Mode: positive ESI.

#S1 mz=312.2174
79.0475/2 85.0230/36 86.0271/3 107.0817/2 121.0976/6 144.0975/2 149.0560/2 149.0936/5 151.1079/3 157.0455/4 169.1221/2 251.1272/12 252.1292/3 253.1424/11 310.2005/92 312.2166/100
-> Ion formula C17H30NO4+; adduct and structure open. It comes off at 3.2 min.

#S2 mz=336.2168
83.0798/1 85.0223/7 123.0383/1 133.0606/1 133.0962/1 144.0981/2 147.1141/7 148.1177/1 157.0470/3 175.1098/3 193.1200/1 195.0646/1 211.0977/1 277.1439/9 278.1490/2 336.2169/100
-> Ion formula C19H30NO4+; adduct and structure open. It comes off at 3.2 min.

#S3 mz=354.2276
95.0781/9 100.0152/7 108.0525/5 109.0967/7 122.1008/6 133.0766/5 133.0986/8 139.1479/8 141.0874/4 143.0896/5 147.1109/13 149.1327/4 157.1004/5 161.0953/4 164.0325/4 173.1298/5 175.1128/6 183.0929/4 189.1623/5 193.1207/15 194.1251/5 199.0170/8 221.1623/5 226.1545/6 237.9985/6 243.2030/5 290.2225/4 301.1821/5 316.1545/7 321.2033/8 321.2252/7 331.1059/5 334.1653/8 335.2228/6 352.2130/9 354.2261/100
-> Best ion formula, uncertain: C19H32NO5+. It comes off at 3.1 min.

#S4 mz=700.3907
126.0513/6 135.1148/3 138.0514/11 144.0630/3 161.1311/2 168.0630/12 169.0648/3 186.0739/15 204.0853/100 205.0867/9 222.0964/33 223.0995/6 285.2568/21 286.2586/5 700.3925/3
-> Best ion formula, uncertain: C35H58NO13+. Estimated probability 0.84. It comes off at 3.1 min.
Fragment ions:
- 168.0630 = C8H10NO3+
- 186.0739 = C8H12NO4+
- 204.0853 = C8H14NO5+
- 222.0964 = C8H16NO6+
- 285.2568 = C21H33+
- 700.3925 = C35H58NO13+ precursor

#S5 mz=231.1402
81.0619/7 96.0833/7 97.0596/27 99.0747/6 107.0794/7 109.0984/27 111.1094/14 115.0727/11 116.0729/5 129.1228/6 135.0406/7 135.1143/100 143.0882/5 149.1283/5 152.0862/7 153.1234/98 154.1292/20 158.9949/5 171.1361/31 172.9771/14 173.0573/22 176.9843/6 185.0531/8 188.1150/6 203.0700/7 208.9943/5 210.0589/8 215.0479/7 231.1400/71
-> Ion formula C12H23O2S+; adduct and structure open. A better scan would help confirm this. Much of the strong signal is not assigned to this ion. It comes off at 3.2 min.

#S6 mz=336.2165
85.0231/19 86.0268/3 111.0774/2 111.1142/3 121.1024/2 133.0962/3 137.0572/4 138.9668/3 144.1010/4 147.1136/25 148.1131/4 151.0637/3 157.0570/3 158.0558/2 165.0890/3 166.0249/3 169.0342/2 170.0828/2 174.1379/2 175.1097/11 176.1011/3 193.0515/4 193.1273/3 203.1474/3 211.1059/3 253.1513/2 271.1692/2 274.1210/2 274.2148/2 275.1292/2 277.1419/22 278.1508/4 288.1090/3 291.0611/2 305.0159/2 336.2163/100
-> Ion formula C19H30NO4+; adduct and structure open. A better scan would help confirm this. It comes off at 3.2 min.

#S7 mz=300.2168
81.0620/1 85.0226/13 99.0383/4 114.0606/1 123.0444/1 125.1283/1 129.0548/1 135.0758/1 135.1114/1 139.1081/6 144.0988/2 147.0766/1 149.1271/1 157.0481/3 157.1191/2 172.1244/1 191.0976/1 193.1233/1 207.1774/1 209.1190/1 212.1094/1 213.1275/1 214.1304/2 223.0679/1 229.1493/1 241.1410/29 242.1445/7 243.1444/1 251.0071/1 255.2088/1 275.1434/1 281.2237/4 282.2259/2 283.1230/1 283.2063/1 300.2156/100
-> Ion formula C16H30NO4+; adduct and structure open. It comes off at 3.2 min.

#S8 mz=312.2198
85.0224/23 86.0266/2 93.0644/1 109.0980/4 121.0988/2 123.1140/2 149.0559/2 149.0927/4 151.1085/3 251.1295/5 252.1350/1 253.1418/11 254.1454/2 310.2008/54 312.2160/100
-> Ion formula C17H30NO4+; adduct and structure open. It comes off at 3.2 min.

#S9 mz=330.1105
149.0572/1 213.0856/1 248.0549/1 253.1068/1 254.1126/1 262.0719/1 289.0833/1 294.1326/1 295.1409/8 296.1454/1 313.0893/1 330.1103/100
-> Best ion formula, uncertain: C16H17ClN5O+. Estimated probability 0.63. It comes off at 3.1 min.
Fragment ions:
- 149.0572 = C4H10ClN4+
- 248.0549 = C12H11ClN3O+
- 253.1068 = C14H13N4O+
- 262.0719 = C13H13ClN3O+
- 289.0833 = C14H14ClN4O+
- 294.1326 = C16H16N5O+
- 330.1103 = C16H17ClN5O+ precursor

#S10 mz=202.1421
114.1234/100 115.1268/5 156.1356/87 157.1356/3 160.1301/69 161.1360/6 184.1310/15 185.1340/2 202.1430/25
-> Best ion formula, uncertain: C10H20NO3+. A better scan would help confirm this. Much of the strong signal is not assigned to this ion. It comes off at 3.1 min.

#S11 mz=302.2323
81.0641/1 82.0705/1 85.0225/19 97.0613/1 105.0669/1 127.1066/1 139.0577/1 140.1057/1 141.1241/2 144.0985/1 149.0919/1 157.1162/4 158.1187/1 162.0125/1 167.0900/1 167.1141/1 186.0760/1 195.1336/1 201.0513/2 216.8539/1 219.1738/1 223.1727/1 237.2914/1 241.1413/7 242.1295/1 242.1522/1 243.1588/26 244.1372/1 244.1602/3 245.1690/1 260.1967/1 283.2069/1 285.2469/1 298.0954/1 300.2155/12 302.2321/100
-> Best ion formula, uncertain: C16H32NO4+. A better scan would help confirm this. It comes off at 3.2 min.

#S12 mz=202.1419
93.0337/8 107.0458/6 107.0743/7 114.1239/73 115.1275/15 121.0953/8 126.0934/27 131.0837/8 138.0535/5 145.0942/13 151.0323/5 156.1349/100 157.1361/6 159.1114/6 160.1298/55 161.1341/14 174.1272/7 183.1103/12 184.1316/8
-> Best ion formula, uncertain: C10H20NO3+. A better scan would help confirm this. It comes off at 3.2 min.

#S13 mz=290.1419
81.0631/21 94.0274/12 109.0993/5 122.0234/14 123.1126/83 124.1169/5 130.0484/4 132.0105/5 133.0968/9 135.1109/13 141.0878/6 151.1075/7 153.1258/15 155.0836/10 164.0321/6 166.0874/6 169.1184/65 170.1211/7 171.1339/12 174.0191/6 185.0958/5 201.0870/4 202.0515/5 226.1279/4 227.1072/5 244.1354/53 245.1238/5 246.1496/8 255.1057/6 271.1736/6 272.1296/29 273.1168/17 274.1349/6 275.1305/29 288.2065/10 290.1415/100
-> Best ion formula, uncertain: C13H24NO4S+. It comes off at 3.1 min.

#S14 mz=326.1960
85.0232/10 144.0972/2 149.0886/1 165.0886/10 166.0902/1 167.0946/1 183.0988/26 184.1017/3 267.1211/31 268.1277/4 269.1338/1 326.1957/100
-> Best ion formula, uncertain: C17H28NO5+. Estimated probability 0.88. It comes off at 3.2 min.
Fragment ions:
- 165.0886 = C10H13O2+
- 183.0988 = C10H15O3+
- 267.1211 = C14H19O5+
- 326.1957 = C17H28NO5+ precursor

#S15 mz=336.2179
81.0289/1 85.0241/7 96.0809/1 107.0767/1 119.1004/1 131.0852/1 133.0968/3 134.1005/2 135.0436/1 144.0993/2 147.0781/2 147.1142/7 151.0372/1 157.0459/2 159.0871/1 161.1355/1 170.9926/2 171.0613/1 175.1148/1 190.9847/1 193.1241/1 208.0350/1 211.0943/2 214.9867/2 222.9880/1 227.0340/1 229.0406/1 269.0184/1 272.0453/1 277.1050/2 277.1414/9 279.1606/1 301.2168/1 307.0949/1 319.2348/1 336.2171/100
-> Likely formula C19H29NO4 ([M+H]+, ion C19H30NO4+). It comes off at 3.2 min.

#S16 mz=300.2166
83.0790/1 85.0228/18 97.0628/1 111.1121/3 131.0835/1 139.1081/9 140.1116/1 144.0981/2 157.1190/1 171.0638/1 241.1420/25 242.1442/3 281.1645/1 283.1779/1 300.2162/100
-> Best ion formula, uncertain: C16H30NO4+. A better scan would help confirm this. It comes off at 3.1 min.

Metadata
Organism or sample type: Homo sapiens
Mass spectrometer: maXis
Study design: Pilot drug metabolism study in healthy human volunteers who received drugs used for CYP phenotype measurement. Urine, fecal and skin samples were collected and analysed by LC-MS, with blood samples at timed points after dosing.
Clinical group: healthy
Material: urine
Project: DrugMetabolism
Tags: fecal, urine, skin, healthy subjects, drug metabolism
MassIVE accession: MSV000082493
